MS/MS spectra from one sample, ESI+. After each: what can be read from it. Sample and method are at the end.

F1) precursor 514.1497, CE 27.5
strong (>30%): 514.1502 [precursor]
medium (5-30%): 498.1169 [C28H20NO8+ (CH4 lost)] 484.1015 [C27H18NO8+ (C2H6 lost)] 470.1268 456.1111 320.0921 [C19H14NO4+]
weak (<5%): 482.1255 [C28H20NO7+ (CH4O lost)] 428.1141 [C25H18NO6+ (C4H6O2 lost)] 422.2648 360.0895 352.2560 336.1222 [C20H18NO4+] 306.0726 [C15H14O7+•] 161.0128 133.1014 [C10H13+] 109.0627 93.0703 [C7H9+] 67.0550 [C5H7+]
Interpretation: Ion formula probably C29H24NO8+. (p = 0.64).
Structure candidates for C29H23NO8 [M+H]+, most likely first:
- Lamellarin alpha, COc1ccc(-c2c3c4cc(OC)c(O)cc4oc(=O)c3n3ccc4cc(OC)c(OC)cc4c23)cc1O: 0.12
- COc1ccc(-c2c3c4cc(O)c(O)cc4oc(=O)c3n3ccc4cc(OC)c(OC)cc4c23)cc1OC: 0.05
- COc1ccc(-c2c3c4cc(OC)c(OC)cc4oc(=O)c3n3ccc4cc(O)c(OC)cc4c23)cc1O: 0.04
- something else: 0.79

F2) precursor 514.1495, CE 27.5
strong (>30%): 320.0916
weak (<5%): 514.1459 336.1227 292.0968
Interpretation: Ranked ion formulas (unconfirmed): C29H24NO8+, score 0.76. If C29H24NO8+: fragment formulas: 336.1227 C20H18NO4+, 320.0916 C19H14NO4+, 292.0968 C18H14NO3+.

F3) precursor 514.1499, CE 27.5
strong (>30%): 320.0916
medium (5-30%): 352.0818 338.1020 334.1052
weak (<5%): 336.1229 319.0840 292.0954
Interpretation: Ranked ion formulas (unconfirmed): C29H24NO8+, score 0.78. Top candidate: [M+H]+ of C29H23NO8. If C29H24NO8+: main product ions: 352.0818 C19H14NO6+, 338.1020 C19H16NO5+, 320.0916 C19H14NO4+.

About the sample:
Source given for the study: Coptis chinensis
Acquired on: Q Exactive
Data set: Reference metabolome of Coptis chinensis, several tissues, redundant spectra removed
